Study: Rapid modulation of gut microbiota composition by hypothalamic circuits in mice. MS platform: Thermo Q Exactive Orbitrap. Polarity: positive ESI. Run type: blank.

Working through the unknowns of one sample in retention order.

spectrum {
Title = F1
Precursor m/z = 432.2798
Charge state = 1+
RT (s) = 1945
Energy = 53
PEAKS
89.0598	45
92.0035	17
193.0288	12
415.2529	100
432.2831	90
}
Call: Best ion formula, uncertain: C18H42NO10+. This scan alone may not settle the call.

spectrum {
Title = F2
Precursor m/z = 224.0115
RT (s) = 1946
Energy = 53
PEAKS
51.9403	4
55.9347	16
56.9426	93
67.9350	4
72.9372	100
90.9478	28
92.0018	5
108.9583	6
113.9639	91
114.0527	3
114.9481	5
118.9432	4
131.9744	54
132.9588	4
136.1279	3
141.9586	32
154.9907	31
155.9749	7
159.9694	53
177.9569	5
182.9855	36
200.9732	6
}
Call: Reads as inorganic or metal-containing ion. The spectrum may be mixed.

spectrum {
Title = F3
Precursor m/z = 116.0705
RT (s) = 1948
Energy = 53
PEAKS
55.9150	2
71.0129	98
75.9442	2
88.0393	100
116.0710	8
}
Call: The ion is C5H10NO2+.
Candidates, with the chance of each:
Ethyl propiolate, C#CC(=O)OCC as [M+NH4]+: 0.25
3-amino-2-ethoxyprop-2-enal, CCOC(C=O)=CN as [M+H]+: 0.04
none of these: 0.71
Assigned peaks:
71.0129 C3H3O2+ (loss of C2H7N)
88.0393 C3H6NO2+ (loss of C2H4)
116.0710 C5H10NO2+ (precursor)
